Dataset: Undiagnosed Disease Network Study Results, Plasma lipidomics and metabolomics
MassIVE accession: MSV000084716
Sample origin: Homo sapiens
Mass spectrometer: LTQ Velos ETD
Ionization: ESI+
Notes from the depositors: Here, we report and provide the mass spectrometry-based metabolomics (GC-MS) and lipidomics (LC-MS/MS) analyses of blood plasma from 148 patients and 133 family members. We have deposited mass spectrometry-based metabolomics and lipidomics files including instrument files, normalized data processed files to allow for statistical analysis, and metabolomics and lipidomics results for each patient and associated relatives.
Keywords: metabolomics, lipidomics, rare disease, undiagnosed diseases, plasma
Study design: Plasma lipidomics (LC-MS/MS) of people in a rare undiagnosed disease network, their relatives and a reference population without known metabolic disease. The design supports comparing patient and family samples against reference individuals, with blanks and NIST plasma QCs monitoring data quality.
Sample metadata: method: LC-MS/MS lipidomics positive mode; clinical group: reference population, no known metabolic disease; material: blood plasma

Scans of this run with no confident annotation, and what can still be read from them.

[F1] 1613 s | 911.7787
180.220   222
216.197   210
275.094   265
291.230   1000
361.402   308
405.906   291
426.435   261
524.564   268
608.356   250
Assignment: Ion formula probably C57H103N2O6+. Another ion of the same compound would help confirm this.

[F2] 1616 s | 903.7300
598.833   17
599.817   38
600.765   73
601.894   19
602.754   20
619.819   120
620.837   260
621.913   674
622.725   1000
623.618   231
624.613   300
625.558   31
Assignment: The ion is C57H98NaO6+. The selected precursor is its M+2 isotope peak.

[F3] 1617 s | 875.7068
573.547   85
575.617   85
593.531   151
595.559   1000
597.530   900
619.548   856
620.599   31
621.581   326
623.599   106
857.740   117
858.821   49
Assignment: The ion is C55H96NaO6+. A better scan would help confirm this.

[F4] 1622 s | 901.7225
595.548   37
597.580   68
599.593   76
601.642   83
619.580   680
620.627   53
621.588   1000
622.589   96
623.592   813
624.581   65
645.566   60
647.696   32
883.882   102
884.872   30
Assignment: The ion is C57H98NaO6+. A better scan would help confirm this.

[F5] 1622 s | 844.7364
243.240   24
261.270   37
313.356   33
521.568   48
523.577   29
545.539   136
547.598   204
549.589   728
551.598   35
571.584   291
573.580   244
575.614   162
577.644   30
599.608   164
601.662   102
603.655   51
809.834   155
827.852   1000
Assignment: Ion formula probably C53H98NO6+. A better scan would help confirm this.

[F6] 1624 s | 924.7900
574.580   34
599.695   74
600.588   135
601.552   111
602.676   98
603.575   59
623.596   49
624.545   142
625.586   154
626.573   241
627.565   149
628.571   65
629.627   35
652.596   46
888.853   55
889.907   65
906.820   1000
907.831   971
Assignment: The ion is C59H104NO6+. The selected precursor is its M+2 isotope peak.

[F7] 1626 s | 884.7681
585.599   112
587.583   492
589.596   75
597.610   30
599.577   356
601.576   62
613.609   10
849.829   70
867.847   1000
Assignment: Ion formula probably C56H102NO6+. Much of the strong signal is not assigned to this ion.

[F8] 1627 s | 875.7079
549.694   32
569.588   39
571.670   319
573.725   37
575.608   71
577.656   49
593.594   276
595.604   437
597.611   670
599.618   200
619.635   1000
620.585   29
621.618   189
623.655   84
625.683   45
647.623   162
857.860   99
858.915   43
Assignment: The ion is C55H96NaO6+. A better scan would help confirm this.

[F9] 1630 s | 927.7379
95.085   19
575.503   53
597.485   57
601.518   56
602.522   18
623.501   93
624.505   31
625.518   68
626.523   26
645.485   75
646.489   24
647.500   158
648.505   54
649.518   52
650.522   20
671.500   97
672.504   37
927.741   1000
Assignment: Ion formula probably C59H100NaO6+.
Assigned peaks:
- 95.085: C7H11+
- 575.503: C37H67O4+
- 671.500: C43H68NaO4+
- 927.741: precursor

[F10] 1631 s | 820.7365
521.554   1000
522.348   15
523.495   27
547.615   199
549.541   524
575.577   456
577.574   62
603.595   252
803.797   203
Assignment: The ion is C51H98NO6+. Likely class: Glycerolipids. A better scan would help confirm this. Confidence 0.94.
Assigned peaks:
- 547.615: C39H79+
- 575.577: C39H75O2+

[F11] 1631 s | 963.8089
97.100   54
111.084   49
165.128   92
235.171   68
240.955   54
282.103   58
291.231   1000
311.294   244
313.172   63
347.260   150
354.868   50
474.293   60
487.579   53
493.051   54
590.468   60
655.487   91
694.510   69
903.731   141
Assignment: Ion formula probably C61H107N2O6+. Another ion of the same compound would help confirm this. Confidence 0.77.
Assigned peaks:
- 97.100: C7H13+
- 165.128: C11H17O+
- 291.231: C19H31O2+
- 311.294: C20H39O2+
- 347.260: C25H33N+•
- 903.731: C58H97NO6+•

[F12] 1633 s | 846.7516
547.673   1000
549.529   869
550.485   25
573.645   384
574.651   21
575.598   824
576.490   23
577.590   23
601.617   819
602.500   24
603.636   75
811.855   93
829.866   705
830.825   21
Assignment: The ion is C53H100NO6+. A better scan would help confirm this.

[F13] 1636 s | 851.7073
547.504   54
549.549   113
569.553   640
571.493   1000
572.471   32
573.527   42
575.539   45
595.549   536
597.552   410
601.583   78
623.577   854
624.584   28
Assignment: Ion C53H96NaO6+, likely [M+Na]+ of C53H96O6; structure open. Likely class: Glycerolipids. A better scan would help confirm this. Confidence 0.87.
Assigned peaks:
- 547.504: C34H68NaO3+
- 571.493: C34H67O6+
- 623.577: C43H75O2+

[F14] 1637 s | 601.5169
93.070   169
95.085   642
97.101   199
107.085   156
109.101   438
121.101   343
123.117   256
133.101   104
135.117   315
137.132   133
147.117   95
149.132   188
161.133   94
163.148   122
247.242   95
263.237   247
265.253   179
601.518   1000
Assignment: Ion formula probably C39H69O4+. Confidence 0.85.
Assigned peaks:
- 93.070: C7H9+
- 95.085: C7H11+
- 97.101: C7H13+
- 107.085: C8H11+
- 109.101: C8H13+
- 121.101: C9H13+
- 123.117: C9H15+
- 133.101: C10H13+
- 135.117: C10H15+
- 137.132: C10H17+
- 147.117: C11H15+
- 149.132: C11H17+
- 161.133: C12H17+
- 163.148: C12H19+
- 247.242: C18H31+
- 263.237: C18H31O+
- 265.253: C18H33O+
- 601.518: precursor

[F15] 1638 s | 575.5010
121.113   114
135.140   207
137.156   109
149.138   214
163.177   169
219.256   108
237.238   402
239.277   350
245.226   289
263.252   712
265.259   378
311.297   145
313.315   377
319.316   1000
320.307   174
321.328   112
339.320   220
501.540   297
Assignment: Ion formula probably C37H67O4+. A better scan would help confirm this.

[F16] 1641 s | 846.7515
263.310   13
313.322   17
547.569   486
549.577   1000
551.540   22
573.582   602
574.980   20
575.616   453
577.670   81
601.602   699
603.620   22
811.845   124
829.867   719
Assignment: Ion formula probably C53H100NO6+. A better scan would help confirm this.

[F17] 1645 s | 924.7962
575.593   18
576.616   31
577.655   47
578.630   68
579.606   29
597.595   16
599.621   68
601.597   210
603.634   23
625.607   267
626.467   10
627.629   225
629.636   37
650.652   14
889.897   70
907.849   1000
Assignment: The ion is C59H106NO6+. A better scan would help confirm this. Much of the strong signal is not assigned to this ion.

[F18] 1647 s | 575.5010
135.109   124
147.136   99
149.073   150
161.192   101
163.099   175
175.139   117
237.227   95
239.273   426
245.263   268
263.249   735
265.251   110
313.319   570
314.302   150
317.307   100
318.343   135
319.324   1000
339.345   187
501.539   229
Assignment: The ion is C37H67O4+. A better scan would help confirm this.

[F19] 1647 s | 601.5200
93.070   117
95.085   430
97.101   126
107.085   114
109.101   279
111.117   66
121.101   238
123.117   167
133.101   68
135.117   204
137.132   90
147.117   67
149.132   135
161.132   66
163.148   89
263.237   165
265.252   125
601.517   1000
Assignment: Ion C39H69O4+, likely [M+H-H2O]+ of C39H70O5; structure open. Confidence 0.85.
Assigned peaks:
- 93.070: C7H9+
- 95.085: C7H11+
- 97.101: C7H13+
- 107.085: C8H11+
- 109.101: C8H13+
- 111.117: C8H15+
- 121.101: C9H13+
- 123.117: C9H15+
- 133.101: C10H13+
- 135.117: C10H15+
- 137.132: C10H17+
- 147.117: C11H15+
- 149.132: C11H17+
- 161.132: C12H17+
- 163.148: C12H19+
- 263.237: C18H31O+
- 265.252: C18H33O+
- 601.517: precursor

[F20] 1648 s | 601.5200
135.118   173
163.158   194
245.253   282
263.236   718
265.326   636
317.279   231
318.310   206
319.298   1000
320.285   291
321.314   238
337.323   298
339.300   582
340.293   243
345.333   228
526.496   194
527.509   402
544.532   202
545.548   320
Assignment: Ion formula probably C39H69O4+. A better scan would help confirm this.

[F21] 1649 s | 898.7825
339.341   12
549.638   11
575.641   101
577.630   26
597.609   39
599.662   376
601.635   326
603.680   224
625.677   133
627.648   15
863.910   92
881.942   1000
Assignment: Ion formula probably C57H104NO6+.

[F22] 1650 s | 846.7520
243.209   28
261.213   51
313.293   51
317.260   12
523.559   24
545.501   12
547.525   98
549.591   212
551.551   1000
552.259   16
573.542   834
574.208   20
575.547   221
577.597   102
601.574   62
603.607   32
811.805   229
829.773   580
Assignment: The ion is C53H100NO6+. A better scan would help confirm this.

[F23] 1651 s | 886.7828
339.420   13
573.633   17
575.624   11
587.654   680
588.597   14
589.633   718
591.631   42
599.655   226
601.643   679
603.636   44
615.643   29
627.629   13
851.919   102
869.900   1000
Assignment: The ion is C56H104NO6+. A better scan would help confirm this. Much of the strong signal is not assigned to this ion.

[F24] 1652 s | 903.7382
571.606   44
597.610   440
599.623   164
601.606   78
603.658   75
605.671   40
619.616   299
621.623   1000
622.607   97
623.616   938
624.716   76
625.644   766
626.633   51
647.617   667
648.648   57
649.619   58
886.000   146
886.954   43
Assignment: Ion formula probably C57H100NaO6+. A better scan would help confirm this.

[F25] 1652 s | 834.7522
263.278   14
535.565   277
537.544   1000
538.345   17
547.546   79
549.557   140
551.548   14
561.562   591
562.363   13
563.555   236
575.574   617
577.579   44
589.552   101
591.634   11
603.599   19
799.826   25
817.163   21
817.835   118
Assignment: The ion is C52H100NO6+. A better scan would help confirm this.
